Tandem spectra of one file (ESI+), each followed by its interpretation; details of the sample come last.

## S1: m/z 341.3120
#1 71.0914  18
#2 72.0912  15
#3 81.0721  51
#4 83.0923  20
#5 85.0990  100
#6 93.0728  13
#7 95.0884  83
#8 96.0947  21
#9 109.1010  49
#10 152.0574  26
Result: No annotation. RT = 11.4 min

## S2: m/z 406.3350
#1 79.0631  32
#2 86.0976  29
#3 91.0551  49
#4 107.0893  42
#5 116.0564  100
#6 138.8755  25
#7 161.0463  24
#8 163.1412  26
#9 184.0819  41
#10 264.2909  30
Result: Small ions: 91.0551 C7H7+, 86.0976 C5H12N+. RT = 11.6 min

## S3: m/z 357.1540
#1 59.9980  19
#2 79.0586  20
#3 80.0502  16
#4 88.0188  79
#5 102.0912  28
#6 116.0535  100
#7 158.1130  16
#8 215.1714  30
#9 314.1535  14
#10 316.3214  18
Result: Small ions: 80.0502 C5H6N+. Formula candidates: C16H26ClN4OS+ 0.12. RT = 16.9 min

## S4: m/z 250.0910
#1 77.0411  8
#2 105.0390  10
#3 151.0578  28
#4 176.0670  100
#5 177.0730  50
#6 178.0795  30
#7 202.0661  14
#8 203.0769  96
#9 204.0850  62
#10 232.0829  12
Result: Precursor loses CH2O2 to 204.0850. Formula candidates: C13H16NO2S+ 0.43. RT = 9.7 min

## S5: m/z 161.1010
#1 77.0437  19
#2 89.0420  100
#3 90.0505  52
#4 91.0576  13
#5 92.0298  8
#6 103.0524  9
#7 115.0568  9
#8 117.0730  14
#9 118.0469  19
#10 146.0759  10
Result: Tentative composition C8H17OS+. Estimated probability 0.59. RT = 9.3 min.
Peaks: 91.0576 C4H11S+ (C4H6O lost); 89.0420 C4H9S+ (C4H8O lost)

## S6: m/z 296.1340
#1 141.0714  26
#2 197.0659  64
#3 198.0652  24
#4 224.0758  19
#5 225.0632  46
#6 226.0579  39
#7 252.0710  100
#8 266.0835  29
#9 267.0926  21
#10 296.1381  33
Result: No annotation. RT = 9.0 min

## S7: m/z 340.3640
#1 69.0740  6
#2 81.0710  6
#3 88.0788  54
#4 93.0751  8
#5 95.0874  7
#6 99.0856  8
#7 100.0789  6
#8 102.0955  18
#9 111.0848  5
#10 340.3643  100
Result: Small ions: 81.0710 C6H9+. RT = 14.6 min

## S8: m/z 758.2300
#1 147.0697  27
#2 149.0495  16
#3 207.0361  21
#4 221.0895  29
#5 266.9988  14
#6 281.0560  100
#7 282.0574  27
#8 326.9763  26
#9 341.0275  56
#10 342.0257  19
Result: Likely siloxane background ion. This scan alone may not settle the call. Estimated probability 0.93. RT = 10.0 min

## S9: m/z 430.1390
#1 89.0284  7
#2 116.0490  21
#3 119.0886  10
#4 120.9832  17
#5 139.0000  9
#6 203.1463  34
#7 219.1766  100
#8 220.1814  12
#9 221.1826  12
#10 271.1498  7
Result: No annotation. RT = 9.8 min

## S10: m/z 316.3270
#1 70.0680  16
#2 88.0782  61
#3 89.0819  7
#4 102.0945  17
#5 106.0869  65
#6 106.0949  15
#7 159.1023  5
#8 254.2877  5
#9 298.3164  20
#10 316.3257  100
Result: Precursor loses H2O to 298.3164. Small ions: 106.0869 C4H12NO2+. RT = 16.6 min

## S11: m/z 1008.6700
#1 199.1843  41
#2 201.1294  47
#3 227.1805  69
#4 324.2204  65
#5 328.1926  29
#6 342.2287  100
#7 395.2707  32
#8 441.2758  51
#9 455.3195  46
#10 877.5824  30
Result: Ion C51H90N7O13+, likely [M+H]+ of C51H89N7O13; structure open. This scan alone may not settle the call. Estimated probability 0.72. RT = 9.5 min.
Possible structures for C51H89N7O13 [M+H]+ (probability): Surfactin A, CC(C)CCCCCCCC1CC(=O)NC(CCC(=O)O)C(=O)NC(CC(C)C)C(=O)NC(CC(C)C)C(=O)NC(C(C)C)C(=O)NC(CC(=O)O)C(=O)NC(CC(C)C)C(=O)NC(CC(C)C)C(=O)O1 30%; CCC(C)CCCCCCC1CC(=O)NC(CCC(=O)O)C(=O)NC(CC(C)C)C(=O)NC(CC(C)C)C(=O)NC(C(C)C)C(=O)NC(CC(=O)O)C(=O)NC(CC(C)C)C(=O)NC(CC(C)C)C(=O)O1 9%; something else 61%
Peaks: 328.1926 C20H26NO3+; 227.1805 C17H23+; 201.1294 C14H17O+

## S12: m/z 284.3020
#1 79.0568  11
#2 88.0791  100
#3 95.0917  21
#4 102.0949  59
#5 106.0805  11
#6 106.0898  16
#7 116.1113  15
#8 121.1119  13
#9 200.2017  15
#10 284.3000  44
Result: No annotation. RT = 11.1 min

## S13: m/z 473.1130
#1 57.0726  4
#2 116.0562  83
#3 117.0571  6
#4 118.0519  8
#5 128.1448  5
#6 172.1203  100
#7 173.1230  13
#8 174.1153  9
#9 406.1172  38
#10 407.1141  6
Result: Small ions: 172.1203 C6H14N5O+, 128.1448 C8H18N+. RT = 13.7 min

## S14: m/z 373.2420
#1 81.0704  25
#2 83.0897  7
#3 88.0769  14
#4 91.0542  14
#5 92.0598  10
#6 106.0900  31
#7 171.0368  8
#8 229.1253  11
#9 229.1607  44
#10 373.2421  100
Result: Small ions: 91.0542 C7H7+, 88.0769 C4H10NO+, 81.0704 C6H9+. RT = 9.7 min

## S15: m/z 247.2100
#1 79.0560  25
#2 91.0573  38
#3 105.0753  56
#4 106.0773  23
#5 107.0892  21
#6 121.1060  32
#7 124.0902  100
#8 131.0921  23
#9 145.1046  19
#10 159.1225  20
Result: No annotation. RT = 8.7 min

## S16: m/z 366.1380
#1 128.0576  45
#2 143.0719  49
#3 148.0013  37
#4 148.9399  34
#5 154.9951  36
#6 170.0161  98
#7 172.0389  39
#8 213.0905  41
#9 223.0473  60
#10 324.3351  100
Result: Small ions: 143.0719 C7H11O3+. RT = 15.5 min

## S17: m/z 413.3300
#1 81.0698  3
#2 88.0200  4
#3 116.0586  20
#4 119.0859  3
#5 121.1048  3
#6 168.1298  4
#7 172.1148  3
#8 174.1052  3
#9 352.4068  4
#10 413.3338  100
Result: Small ions: 119.0859 C9H11+, 81.0698 C6H9+. RT = 10.0 min

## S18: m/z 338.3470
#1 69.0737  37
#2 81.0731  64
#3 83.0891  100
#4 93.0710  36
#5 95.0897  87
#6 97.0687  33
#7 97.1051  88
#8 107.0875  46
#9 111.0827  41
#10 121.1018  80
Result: Small ions: 121.1018 C9H13+, 93.0710 C7H9+. RT = 11.0 min

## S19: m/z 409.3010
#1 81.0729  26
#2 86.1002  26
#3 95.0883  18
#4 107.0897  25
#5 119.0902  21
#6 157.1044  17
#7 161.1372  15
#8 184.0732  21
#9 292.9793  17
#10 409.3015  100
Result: No confident match or formula. RT = 11.8 min

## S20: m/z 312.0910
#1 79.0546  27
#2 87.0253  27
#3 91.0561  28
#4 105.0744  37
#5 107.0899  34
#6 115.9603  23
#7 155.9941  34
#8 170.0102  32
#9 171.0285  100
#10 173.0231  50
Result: Small ions: 170.0102 C6H4NO5+, 79.0546 C6H7+. RT = 14.0 min

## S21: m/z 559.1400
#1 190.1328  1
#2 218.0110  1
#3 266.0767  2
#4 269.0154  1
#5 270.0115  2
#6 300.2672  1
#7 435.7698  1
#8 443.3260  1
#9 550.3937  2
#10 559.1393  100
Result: Tentative composition C32H24NaO8+. This scan alone may not settle the call. RT = 10.6 min

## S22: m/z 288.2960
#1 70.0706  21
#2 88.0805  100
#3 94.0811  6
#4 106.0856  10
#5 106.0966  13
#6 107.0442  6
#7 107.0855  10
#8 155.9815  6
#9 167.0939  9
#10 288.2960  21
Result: No confident match or formula. RT = 10.1 min

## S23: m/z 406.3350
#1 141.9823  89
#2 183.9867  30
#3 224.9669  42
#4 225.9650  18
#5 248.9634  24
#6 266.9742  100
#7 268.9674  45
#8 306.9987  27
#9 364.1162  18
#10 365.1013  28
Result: Tentative composition C25H44NO3+. Some main peaks are unassigned, so the spectrum may be mixed. RT = 11.0 min

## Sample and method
Source: Bacillus velezensis and Rhizoctonia solani
Instrument: Xevo G2 Q-Tof
Study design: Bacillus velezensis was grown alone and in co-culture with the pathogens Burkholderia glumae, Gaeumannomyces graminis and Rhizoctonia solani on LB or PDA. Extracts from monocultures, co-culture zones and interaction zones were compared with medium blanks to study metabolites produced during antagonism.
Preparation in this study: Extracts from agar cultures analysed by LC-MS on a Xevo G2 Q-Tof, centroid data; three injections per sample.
Treatment: co-culture with R. solani
Setting: co-culture zone, B. velezensis side
Dataset: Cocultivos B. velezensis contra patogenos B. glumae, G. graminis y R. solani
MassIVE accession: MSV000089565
